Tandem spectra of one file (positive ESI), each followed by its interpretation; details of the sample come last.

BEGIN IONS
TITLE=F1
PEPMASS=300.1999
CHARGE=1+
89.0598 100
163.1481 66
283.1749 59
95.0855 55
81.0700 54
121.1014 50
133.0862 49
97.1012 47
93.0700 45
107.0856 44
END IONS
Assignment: Ion formula probably C16H30NO2S+. This scan alone may not settle the call. (p = 0.81). Retention 4.2 min.
Peak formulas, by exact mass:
81.0700: C6H9+
93.0700: C7H9+
95.0855: C7H11+
97.1012: C7H13+
107.0856: C8H11+
121.1014: C9H13+
163.1481: C12H19+

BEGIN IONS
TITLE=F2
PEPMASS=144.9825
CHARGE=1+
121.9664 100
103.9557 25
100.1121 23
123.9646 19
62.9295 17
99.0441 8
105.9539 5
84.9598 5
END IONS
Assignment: Reads as inorganic or metal-containing ion. (p = 0.80). Retention 4.2 min.

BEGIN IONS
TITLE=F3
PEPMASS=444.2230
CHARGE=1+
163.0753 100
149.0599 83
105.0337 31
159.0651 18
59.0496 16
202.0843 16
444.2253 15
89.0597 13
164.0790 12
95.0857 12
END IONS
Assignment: Likely formula C21H30O9 ([M+NH4]+, ion C21H34NO9+). Likely class: Benzene and substituted derivatives. (p = 0.88). Retention 4.2 min.
Peak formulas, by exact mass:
59.0496: C3H7O+
89.0597: C4H9O2+
95.0857: C7H11+
105.0337: C7H5O+
149.0599: C9H9O2+
159.0651: C7H11O4+
163.0753: C10H11O2+
444.2253: C21H34NO9+ precursor

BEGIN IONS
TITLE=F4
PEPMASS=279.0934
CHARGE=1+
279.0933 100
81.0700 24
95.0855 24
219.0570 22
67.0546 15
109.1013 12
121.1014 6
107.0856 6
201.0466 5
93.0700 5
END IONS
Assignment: Composition C18H16OP+; not identified further. Retention 4.2 min.

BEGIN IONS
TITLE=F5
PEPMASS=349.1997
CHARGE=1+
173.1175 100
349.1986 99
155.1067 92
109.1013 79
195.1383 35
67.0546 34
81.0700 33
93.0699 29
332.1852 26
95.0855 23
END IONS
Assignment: Ion formula probably C18H30NaO5+. (p = 0.67). Retention 4.2 min.
Peak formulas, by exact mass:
67.0546: C5H7+
81.0700: C6H9+
93.0699: C7H9+
95.0855: C7H11+
109.1013: C8H13+
155.1067: C9H15O2+
173.1175: C9H17O3+
195.1383: C12H19O2+
349.1986: C18H30NaO5+ precursor

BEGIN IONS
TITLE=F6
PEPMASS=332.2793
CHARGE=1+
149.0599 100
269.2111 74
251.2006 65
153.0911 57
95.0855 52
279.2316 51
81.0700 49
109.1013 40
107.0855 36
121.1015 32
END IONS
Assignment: Composition C18H38NO4+; not identified further. (p = 0.99). Retention 4.2 min.
Peak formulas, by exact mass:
81.0700: C6H9+
95.0855: C7H11+
107.0855: C8H11+
109.1013: C8H13+
121.1015: C9H13+
153.0911: C9H13O2+
251.2006: C16H27O2+ (loss of C2H11NO2)
269.2111: C16H29O3+ (loss of C2H9NO)
279.2316: C18H31O2+ (loss of 2 H2O + NH3)

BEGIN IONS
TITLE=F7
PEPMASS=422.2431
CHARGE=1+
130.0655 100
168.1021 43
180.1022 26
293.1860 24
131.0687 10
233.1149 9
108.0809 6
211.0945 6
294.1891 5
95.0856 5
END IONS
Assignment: Likely formula C25H31N3O3 ([M+H]+, ion C25H32N3O3+). (p = 0.88). Retention 4.3 min.
Peak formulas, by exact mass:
95.0856: C7H11+
108.0809: C7H10N+
130.0655: C9H8N+
168.1021: C9H14NO2+
180.1022: C10H14NO2+
293.1860: C16H25N2O3+

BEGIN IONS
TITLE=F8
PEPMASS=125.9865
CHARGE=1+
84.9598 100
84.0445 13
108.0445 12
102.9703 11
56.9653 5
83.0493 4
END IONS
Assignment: Reads as calcium adduct ion (CaC3H4NO2+). (p = 0.65). Retention 4.3 min.

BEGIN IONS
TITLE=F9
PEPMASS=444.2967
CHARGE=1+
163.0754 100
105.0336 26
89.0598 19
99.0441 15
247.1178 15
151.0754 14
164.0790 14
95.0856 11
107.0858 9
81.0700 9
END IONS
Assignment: Likely formula C23H38O7 ([M+NH4]+, ion C23H42NO7+). (p = 0.80). Retention 4.3 min.
Peak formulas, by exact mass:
81.0700: C6H9+
89.0598: C4H9O2+
95.0856: C7H11+
99.0441: C5H7O2+
105.0336: C7H5O+
107.0858: C8H11+
151.0754: C9H11O2+
163.0754: C10H11O2+
247.1178: C11H19O6+

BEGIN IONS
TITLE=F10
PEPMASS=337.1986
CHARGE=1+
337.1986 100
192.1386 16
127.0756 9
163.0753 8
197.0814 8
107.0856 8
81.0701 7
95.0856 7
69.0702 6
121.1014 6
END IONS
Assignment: Likely formula C17H30O5 ([M+Na]+, ion C17H30NaO5+). This ion alone may not settle the call. (p = 0.80). Retention 4.3 min.
Peak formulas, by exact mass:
69.0702: C5H9+
81.0701: C6H9+
95.0856: C7H11+
107.0856: C8H11+
121.1014: C9H13+
127.0756: C7H11O2+
163.0753: C10H11O2+
197.0814: C10H13O4+
337.1986: C17H30NaO5+ precursor

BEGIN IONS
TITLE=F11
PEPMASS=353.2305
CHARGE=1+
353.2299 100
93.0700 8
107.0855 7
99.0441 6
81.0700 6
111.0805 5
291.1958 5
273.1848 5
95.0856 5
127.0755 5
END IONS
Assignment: Ion formula probably C18H34NaO5+. This scan alone may not settle the call. (p = 0.71). Retention 4.3 min.
Peak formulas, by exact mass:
81.0700: C6H9+
93.0700: C7H9+
95.0856: C7H11+
99.0441: C5H7O2+
107.0855: C8H11+
111.0805: C7H11O+
127.0755: C7H11O2+
353.2299: C18H34NaO5+ precursor

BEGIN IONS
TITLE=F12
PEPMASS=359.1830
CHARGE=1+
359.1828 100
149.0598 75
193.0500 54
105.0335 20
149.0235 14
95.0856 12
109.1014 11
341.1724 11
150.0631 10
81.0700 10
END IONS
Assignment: Ion formula probably C19H28NaO5+. (p = 0.58). Retention 4.3 min.
Peak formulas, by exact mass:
81.0700: C6H9+
95.0856: C7H11+
105.0335: C7H5O+
109.1014: C8H13+
149.0235: C8H5O3+
149.0598: C9H9O2+
193.0500: C10H9O4+
341.1724: C19H26NaO4+ (loss of H2O)
359.1828: C19H28NaO5+ precursor

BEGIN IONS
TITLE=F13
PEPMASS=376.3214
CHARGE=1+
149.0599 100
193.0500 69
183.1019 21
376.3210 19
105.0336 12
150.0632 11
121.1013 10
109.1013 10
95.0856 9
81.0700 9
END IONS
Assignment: Ion formula probably C24H42NO2+. (p = 0.75). Retention 4.3 min.
Peak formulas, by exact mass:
81.0700: C6H9+
95.0856: C7H11+
105.0336: C7H5O+
109.1013: C8H13+
121.1013: C9H13+
149.0599: C9H9O2+
376.3210: C24H42NO2+ precursor

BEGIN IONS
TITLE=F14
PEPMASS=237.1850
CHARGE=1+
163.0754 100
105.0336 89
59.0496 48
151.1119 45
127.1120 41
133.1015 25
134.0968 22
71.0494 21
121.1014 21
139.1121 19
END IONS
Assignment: Likely formula C15H24O2 ([M+H]+, ion C15H25O2+). (p = 0.94). Retention 4.3 min.
Peak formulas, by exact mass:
59.0496: C3H7O+
71.0494: C4H7O+
105.0336: C7H5O+
121.1014: C9H13+
127.1120: C8H15O+
133.1015: C10H13+
139.1121: C9H15O+ (loss of C6H10O)
151.1119: C10H15O+ (loss of C5H10O)

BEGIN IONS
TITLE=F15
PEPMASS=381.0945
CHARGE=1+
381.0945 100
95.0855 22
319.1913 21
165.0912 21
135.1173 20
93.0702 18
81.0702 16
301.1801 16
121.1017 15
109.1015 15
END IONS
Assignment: Ion formula probably C19H18NaO7+. (p = 0.59). Retention 4.3 min.
Peak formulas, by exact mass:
81.0702: C6H9+
93.0702: C7H9+
95.0855: C7H11+
109.1015: C8H13+
121.1017: C9H13+
165.0912: C10H13O2+
381.0945: C19H18NaO7+ precursor

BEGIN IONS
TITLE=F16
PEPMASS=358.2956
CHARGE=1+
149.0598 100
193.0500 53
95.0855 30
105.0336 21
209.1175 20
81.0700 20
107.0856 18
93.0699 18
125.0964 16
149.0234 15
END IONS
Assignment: Ion formula probably C20H40NO4+. This ion alone may not settle the call. (p = 0.85). Retention 4.4 min.
Peak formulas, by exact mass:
81.0700: C6H9+
93.0699: C7H9+
95.0855: C7H11+
105.0336: C7H5O+
107.0856: C8H11+
125.0964: C8H13O+
149.0598: C9H9O2+

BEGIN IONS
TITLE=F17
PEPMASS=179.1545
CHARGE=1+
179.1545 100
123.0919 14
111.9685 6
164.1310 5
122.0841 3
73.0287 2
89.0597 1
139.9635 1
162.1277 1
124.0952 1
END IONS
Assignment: Likely formula C11H18N2 ([M+H]+, ion C11H19N2+). (p = 0.88). Retention 4.4 min.
Peak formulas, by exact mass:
122.0841: C7H10N2+•
123.0919: C7H11N2+ (loss of C4H8)
162.1277: C11H16N+ (loss of NH3)
164.1310: C10H16N2+•
179.1545: C11H19N2+ precursor
Chance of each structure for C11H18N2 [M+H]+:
19% Cc1cnc(C)c(CCC(C)C)n1
81% not listed

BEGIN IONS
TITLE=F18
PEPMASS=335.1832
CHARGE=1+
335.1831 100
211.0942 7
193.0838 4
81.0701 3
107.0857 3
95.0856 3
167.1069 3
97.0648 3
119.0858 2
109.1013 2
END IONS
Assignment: Ion formula probably C17H28NaO5+. This scan alone may not settle the call. (p = 0.83). Retention 4.4 min.
Peak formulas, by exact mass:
81.0701: C6H9+
95.0856: C7H11+
97.0648: C6H9O+
107.0857: C8H11+
109.1013: C8H13+
119.0858: C9H11+
167.1069: C10H15O2+
193.0838: C9H14NaO3+
211.0942: C9H16NaO4+
335.1831: C17H28NaO5+ precursor

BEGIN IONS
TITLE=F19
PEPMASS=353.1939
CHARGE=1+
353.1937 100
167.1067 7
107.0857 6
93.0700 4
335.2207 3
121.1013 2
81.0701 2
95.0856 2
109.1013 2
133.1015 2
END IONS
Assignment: Likely formula C17H30O6 ([M+Na]+, ion C17H30NaO6+). This ion alone may not settle the call. (p = 0.77). Retention 4.4 min.
Peak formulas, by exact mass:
81.0701: C6H9+
93.0700: C7H9+
95.0856: C7H11+
107.0857: C8H11+
109.1013: C8H13+
121.1013: C9H13+
133.1015: C10H13+
167.1067: C10H15O2+
353.1937: C17H30NaO6+ precursor

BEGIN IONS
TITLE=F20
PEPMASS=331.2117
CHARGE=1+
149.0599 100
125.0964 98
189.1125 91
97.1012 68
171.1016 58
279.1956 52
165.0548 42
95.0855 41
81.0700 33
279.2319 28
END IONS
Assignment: Likely formula C17H30O6 ([M+H]+, ion C17H31O6+). (p = 0.72). Retention 4.4 min.
Peak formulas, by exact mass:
81.0700: C6H9+
95.0855: C7H11+
97.1012: C7H13+
125.0964: C8H13O+
149.0599: C9H9O2+
165.0548: C9H9O3+
171.1016: C9H15O3+
189.1125: C9H17O4+

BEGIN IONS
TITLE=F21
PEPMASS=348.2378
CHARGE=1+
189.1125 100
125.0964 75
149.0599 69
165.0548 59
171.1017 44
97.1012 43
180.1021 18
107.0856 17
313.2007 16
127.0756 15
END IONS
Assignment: Likely formula C17H30O6 ([M+NH4]+, ion C17H34NO6+). (p = 0.84). Retention 4.4 min.
Peak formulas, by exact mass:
97.1012: C7H13+
107.0856: C8H11+
125.0964: C8H13O+
127.0756: C7H11O2+
149.0599: C9H9O2+
165.0548: C9H9O3+
171.1017: C9H15O3+
180.1021: C10H14NO2+
189.1125: C9H17O4+
313.2007: C17H29O5+ (loss of H2O + NH3)

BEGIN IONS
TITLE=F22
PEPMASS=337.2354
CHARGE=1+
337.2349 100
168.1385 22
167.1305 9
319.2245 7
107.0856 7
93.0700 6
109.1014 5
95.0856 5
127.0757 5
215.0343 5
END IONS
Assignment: Ion formula probably C18H34NaO4+. (p = 0.56). Retention 4.4 min.
Peak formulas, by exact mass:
93.0700: C7H9+
95.0856: C7H11+
107.0856: C8H11+
109.1014: C8H13+
127.0757: C7H11O2+
319.2245: C18H32NaO3+ (loss of H2O)
337.2349: C18H34NaO4+ precursor

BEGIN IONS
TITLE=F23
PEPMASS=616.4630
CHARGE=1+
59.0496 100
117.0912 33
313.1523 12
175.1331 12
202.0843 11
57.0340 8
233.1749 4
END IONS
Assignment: Tentatively PPG (10), CC(O)COC(C)COC(C)COC(C)COC(C)COC(C)COC(C)COC(C)COC(C)COC(C)CO (C30H62O11, [M+NH4]+). Likely class: Organooxygen compounds. (p = 0.65). Retention 4.4 min.
Peak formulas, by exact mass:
57.0340: C3H5O+
59.0496: C3H7O+
117.0912: C6H13O2+
175.1331: C9H19O3+
233.1749: C12H25O4+
Chance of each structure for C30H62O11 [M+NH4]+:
65% PPG (10), CC(O)COC(C)COC(C)COC(C)COC(C)COC(C)COC(C)COC(C)COC(C)COC(C)CO
9% CC(O)COC(C)COC(C)COC(C)COC(C)COCC(C)OCC(C)OCC(C)OCC(C)OCC(C)O
26% not listed

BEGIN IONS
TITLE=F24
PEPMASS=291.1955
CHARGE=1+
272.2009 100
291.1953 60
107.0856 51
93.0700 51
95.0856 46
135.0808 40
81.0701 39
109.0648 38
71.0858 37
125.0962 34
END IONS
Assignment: Composition C18H27O3+; not identified further. (p = 1.00). Retention 4.4 min.
Peak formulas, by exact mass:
71.0858: C5H11+
81.0701: C6H9+
93.0700: C7H9+
95.0856: C7H11+
107.0856: C8H11+
109.0648: C7H9O+
125.0962: C8H13O+
135.0808: C9H11O+
291.1953: C18H27O3+ precursor

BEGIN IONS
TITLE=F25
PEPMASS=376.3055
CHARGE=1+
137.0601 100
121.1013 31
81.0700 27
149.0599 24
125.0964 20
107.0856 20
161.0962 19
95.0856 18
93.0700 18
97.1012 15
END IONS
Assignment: Ion formula probably C20H42NO5+. This scan alone may not settle the call. (p = 0.75). Retention 4.5 min.
Peak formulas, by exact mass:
81.0700: C6H9+
93.0700: C7H9+
95.0856: C7H11+
97.1012: C7H13+
107.0856: C8H11+
121.1013: C9H13+
125.0964: C8H13O+
137.0601: C8H9O2+
149.0599: C9H9O2+
161.0962: C11H13O+

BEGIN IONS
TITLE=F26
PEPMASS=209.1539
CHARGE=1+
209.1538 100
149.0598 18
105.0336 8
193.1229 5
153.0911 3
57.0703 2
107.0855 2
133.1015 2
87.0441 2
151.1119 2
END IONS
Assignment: Likely formula C13H20O2 ([M+H]+, ion C13H21O2+). (p = 0.83). Retention 4.5 min.
Peak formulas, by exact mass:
57.0703: C4H9+
87.0441: C4H7O2+
105.0336: C7H5O+
107.0855: C8H11+
133.1015: C10H13+ (loss of C3H8O2)
151.1119: C10H15O+ (loss of C3H6O)
153.0911: C9H13O2+ (loss of C4H8)
193.1229: C12H17O2+ (loss of CH4)
209.1538: C13H21O2+ precursor
Chance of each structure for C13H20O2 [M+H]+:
12% CC(=O)C=CC12OC1(C)CCCC2(C)C
6% CC1=CC(=O)CC(C)(C)C1C=CC(C)O
82% not listed

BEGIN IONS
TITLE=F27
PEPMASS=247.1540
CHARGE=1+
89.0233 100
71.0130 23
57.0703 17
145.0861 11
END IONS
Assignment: Tentatively dibutyl (s)-malate, CCCCOC(=O)CC(O)C(=O)OCCCC (C12H22O5, [M+H]+). Likely class: Hydroxy acids and derivatives. (p = 0.67). Retention 4.5 min.
Peak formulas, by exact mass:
57.0703: C4H9+
71.0130: C3H3O2+
89.0233: C3H5O3+
145.0861: C7H13O3+
Chance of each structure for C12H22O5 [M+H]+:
67% dibutyl (s)-malate, CCCCOC(=O)CC(O)C(=O)OCCCC
33% not listed

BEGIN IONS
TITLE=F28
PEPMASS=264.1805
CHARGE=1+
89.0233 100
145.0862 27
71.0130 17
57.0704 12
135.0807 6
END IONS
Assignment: Likely dibutyl (s)-malate, CCCCOC(=O)CC(O)C(=O)OCCCC (C12H22O5, [M+NH4]+). (p = 0.73). Retention 4.5 min.
Peak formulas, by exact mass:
57.0704: C4H9+ (*CCCC)
71.0130: C3H3O2+
89.0233: C3H5O3+
135.0807: C9H11O+
145.0862: C7H13O3+
Chance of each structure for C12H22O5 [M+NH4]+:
73% dibutyl (s)-malate, CCCCOC(=O)CC(O)C(=O)OCCCC
27% not listed

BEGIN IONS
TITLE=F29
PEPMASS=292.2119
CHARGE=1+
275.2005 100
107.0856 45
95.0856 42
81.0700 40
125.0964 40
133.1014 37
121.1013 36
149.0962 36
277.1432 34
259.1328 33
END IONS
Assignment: Small ions: 81.0700 C6H9+. No formula scored well. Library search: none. Retention 4.5 min.

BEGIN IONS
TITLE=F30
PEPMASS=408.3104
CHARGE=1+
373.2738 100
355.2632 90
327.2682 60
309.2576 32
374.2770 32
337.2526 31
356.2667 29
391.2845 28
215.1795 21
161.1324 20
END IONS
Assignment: Tentatively 12-Ketolithocholic acid, CC(CCC(=O)O)C1CCC2C3CCC4CC(O)CCC4(C)C3CC(=O)C12C (C24H38O4, [M+NH4]+). Likely class: Steroids and steroid derivatives. (p = 0.56). Retention 4.5 min.
Peak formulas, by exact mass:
161.1324: C12H17+
215.1795: C16H23+
309.2576: C23H33+ (loss of CH9NO4)
327.2682: C23H35O+ (loss of CH7NO3)
337.2526: C24H33O+ (loss of H9NO3)
355.2632: C24H35O2+ (loss of 2 H2O + NH3)
373.2738: C24H37O3+ (loss of H2O + NH3)
391.2845: C24H39O4+ (loss of NH3)
Chance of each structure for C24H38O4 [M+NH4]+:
56% 12-Ketolithocholic acid, CC(CCC(=O)O)C1CCC2C3CCC4CC(O)CCC4(C)C3CC(=O)C12C
7% 7beta-Hydroxy-12-oxo-5beta-cholan-24-oic Acid, CC(CCC(=O)O)C1CCC2C3C(O)CC4CCCCC4(C)C3CC(=O)C12C
6% 3a,7k-chenodeoxy-cholic-acid, CC(CCC(=O)O)C1CCC2C3C(=O)CC4CC(O)CCC4(C)C3CCC12C
31% not listed

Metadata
Organism: Homo sapiens
Acquired on: Q Exactive
Study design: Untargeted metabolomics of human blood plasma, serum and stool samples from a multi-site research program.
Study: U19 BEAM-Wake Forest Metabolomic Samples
